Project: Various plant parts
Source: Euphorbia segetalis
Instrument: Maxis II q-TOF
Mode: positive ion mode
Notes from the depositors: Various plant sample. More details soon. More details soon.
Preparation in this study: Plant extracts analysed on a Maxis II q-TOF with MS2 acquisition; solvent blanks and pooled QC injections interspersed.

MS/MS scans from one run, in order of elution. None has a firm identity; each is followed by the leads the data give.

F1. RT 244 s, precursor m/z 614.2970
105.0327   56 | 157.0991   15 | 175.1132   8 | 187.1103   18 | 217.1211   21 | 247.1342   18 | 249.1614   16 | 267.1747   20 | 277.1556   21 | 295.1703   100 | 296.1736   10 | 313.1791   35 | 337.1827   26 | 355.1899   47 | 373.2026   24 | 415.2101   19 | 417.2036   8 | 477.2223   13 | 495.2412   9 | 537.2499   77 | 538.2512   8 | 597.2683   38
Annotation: The ion is C33H44NO10+.
Assigned peaks: 105.0327 C7H5O+; 217.1211 C14H17O2+; 247.1342 C18H17N+•; 267.1747 C19H23O+; 313.1791 C20H25O3+; 337.1827 C25H23N+•; 355.1899 C22H27O4+; 373.2026 C25H27NO2+•; 415.2101 C24H31O6+ (loss of C9H13NO4); 417.2036 C27H29O4+ (loss of C6H15NO6); 597.2683 C33H41O10+ (loss of NH3)

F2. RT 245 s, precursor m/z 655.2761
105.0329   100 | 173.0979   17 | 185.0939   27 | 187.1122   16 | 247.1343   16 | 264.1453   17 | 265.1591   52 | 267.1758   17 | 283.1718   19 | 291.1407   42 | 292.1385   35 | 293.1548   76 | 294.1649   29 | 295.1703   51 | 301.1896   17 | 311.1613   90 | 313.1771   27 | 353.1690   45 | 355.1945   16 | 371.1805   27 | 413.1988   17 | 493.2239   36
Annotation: Ion formula probably C35H43O12+. Another ion of the same compound would help confirm this.

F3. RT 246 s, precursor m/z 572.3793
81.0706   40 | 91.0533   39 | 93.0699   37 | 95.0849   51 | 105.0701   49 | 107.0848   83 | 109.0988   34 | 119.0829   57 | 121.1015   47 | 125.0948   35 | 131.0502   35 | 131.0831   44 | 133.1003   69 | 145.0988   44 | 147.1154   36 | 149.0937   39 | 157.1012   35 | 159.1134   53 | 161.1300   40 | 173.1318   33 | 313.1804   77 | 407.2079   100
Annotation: Ion formula probably C30H54NO9+. A better scan would help confirm this.

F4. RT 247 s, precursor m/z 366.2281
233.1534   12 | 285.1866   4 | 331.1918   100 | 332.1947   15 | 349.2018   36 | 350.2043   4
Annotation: C20H32NO5+; most likely C20H28O5 as [M+NH4]+. No structure assigned.

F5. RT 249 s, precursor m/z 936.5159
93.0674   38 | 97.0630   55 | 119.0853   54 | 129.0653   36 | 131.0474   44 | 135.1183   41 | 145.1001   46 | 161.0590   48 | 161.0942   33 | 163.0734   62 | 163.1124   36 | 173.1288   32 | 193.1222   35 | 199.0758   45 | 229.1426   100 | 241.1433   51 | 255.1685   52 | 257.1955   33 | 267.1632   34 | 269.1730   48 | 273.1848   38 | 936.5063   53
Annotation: Fragments with one fitting formula: 145.1001 C11H13+, 129.0653 C5H9N2O2+, 119.0853 C9H11+.

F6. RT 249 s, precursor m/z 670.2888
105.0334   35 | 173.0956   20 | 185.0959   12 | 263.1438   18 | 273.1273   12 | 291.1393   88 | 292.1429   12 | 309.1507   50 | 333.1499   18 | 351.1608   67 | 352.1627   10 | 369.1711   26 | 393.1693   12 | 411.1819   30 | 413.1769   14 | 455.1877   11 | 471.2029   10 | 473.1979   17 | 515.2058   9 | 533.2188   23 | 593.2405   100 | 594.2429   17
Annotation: The ion is C35H44NO12+.
Assigned peaks: 105.0334 C7H5O+; 173.0956 C12H13O+; 185.0959 C13H13O+; 273.1273 C20H17O+; 309.1507 C23H19N+•; 333.1499 C25H19N+•; 351.1608 C25H21NO+•; 369.1711 C25H23NO2+•; 393.1693 C24H25O5+; 411.1819 C27H25NO3+•; 473.1979 C32H27NO3+•; 533.2188 C34H31NO5+•

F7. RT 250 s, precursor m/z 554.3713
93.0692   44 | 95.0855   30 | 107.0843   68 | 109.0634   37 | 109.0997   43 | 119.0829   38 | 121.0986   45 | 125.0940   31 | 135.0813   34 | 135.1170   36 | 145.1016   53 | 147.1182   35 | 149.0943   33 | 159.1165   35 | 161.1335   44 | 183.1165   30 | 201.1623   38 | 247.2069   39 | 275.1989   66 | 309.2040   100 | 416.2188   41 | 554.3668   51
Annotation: The ion is C30H52NO8+. A better scan would help confirm this.

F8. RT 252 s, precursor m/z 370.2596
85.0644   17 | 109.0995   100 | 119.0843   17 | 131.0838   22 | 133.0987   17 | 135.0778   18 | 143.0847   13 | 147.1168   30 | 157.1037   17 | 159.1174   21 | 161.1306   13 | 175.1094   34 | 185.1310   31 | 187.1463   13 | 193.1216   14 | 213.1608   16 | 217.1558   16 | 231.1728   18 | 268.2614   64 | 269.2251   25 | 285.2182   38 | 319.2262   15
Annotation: Ion formula probably C20H36NO5+. Another ion of the same compound would help confirm this. Some main peaks are unassigned, so the spectrum may be mixed.

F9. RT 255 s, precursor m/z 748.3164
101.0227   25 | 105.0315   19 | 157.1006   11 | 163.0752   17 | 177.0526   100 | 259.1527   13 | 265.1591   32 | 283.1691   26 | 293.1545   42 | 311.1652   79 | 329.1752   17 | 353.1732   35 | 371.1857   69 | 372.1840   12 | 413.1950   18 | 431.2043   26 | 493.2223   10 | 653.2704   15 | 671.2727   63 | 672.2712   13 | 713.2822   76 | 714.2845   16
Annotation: Ion formula probably C37H50NO15+. A better scan would help confirm this.
Assigned peaks: 101.0227 C4H5O3+; 157.1006 C12H13+; 163.0752 C10H11O2+; 259.1527 C13H23O5+; 265.1591 C19H21O+; 283.1691 C19H23O2+; 311.1652 C23H21N+•; 329.1752 C20H25O4+; 353.1732 C22H25O4+; 371.1857 C22H27O5+; 372.1840 C14H30NO10+; 413.1950 C24H29O6+; 431.2043 C24H31O7+; 493.2223 C29H33O7+

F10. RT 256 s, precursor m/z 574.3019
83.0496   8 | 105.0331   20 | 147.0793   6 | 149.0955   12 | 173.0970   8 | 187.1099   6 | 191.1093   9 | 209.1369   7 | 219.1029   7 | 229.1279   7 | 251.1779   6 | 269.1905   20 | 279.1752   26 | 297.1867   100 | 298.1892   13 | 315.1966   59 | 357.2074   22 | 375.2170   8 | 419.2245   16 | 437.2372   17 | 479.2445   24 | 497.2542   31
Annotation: The ion is C31H44NO9+.

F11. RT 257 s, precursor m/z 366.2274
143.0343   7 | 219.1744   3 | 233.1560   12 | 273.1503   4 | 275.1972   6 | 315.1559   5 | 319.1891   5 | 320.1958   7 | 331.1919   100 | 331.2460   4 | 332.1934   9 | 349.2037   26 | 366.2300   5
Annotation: The ion is C20H32NO5+. A better scan would help confirm this.

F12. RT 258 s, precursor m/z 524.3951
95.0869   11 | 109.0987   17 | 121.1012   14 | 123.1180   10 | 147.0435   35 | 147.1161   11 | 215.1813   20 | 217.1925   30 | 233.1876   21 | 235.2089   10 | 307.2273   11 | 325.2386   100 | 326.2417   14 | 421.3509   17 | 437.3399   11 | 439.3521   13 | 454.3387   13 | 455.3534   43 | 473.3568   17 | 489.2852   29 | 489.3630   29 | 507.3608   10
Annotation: Ion formula probably C30H54NO6+.

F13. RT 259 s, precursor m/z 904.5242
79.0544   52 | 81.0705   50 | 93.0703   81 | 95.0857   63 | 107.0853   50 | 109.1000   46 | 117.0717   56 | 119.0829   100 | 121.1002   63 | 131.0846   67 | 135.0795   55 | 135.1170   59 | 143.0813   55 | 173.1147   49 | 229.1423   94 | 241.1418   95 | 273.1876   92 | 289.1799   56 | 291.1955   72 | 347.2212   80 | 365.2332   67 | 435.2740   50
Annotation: Ion formula probably C49H78NO12S+.
Assigned peaks: 79.0544 C6H7+; 81.0705 C6H9+; 93.0703 C7H9+; 95.0857 C7H11+; 107.0853 C8H11+; 109.1000 C8H13+; 131.0846 C10H11+; 135.0795 C9H11O+; 135.1170 C10H15+; 229.1423 C12H21O4+; 241.1418 C13H21O4+; 273.1876 C15H29O2S+; 289.1799 C18H25O3+; 291.1955 C18H27O3+; 347.2212 C21H31O4+; 435.2740 C25H39O6+

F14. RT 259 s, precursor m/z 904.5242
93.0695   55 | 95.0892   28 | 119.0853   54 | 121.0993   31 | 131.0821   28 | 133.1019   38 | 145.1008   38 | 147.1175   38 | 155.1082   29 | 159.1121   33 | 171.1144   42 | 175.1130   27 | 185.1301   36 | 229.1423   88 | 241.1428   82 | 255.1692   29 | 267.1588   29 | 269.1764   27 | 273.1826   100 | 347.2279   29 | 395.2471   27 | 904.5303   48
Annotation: Fragments with one fitting formula: 145.1008 C11H13+, 119.0853 C9H11+, 93.0695 C7H9+.

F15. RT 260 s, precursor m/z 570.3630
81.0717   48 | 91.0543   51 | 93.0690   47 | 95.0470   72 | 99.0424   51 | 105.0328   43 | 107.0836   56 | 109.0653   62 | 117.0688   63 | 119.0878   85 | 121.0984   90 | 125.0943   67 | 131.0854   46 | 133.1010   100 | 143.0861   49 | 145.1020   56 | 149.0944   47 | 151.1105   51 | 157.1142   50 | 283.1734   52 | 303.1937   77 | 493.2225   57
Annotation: Ion formula probably C30H52NO9+. Some main peaks are unassigned, so the spectrum may be mixed.

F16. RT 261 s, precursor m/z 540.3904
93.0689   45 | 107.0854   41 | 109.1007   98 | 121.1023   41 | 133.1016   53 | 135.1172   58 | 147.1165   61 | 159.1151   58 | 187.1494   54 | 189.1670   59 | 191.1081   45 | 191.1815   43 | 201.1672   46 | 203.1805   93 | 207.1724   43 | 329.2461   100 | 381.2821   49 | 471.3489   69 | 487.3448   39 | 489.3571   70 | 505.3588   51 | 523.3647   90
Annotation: The ion is C30H54NO7+.

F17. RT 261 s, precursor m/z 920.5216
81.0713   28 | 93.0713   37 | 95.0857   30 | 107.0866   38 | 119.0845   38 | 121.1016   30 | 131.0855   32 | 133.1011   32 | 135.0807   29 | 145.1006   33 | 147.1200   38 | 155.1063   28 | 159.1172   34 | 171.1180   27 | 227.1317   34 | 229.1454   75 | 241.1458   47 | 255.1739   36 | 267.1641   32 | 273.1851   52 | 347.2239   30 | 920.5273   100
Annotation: Fragments with one fitting formula: 159.1172 C12H15+, 155.1063 C9H15O2+, 145.1006 C11H13+, 135.0807 C9H11O+, 131.0855 C10H11+, 119.0845 C9H11+, 95.0857 C7H11+.

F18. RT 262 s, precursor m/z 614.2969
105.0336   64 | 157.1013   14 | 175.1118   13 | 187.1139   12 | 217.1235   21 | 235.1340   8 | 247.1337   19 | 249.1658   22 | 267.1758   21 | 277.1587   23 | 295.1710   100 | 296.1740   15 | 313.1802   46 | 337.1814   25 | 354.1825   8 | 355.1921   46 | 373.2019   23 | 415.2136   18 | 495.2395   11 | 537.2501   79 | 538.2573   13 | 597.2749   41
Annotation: The ion is C33H44NO10+.

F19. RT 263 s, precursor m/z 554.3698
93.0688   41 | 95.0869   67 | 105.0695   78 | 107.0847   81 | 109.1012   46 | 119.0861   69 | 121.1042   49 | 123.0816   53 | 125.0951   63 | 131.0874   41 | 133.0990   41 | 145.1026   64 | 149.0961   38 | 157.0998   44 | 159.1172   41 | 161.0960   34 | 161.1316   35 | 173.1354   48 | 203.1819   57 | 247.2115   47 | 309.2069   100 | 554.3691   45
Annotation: Ion formula probably C30H52NO8+. A better scan would help confirm this.

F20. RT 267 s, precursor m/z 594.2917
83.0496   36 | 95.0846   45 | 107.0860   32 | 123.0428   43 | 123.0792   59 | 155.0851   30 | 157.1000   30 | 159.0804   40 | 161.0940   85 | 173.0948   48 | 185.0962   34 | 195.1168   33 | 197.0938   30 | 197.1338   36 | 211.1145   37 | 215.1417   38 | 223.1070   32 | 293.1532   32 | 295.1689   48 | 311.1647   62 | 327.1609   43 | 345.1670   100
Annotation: C30H44NO11+; most likely C30H40O11 as [M+NH4]+. No structure assigned.
Assigned peaks: 83.0496 C5H7O+; 95.0846 C7H11+; 107.0860 C8H11+; 123.0428 C7H7O2+; 123.0792 C8H11O+; 155.0851 C12H11+; 157.1000 C12H13+; 159.0804 C11H11O+; 173.0948 C12H13O+; 185.0962 C13H13O+; 195.1168 C15H15+; 215.1417 C15H19O+; 293.1532 C20H21O2+; 295.1689 C20H23O2+; 311.1647 C20H23O3+

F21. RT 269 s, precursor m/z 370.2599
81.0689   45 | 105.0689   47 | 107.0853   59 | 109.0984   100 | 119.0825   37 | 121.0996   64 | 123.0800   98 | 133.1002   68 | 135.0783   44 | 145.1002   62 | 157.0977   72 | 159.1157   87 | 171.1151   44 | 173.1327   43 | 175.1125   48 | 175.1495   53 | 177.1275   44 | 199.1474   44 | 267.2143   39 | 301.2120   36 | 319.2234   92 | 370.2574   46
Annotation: The ion is C20H36NO5+.

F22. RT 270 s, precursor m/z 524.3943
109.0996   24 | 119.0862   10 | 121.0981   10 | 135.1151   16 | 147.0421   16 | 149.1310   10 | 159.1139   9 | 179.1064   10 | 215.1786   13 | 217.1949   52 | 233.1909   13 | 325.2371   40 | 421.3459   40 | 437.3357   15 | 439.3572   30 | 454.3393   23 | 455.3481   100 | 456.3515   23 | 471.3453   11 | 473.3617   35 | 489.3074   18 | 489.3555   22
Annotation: Ion formula probably C30H54NO6+. Another ion of the same compound would help confirm this.
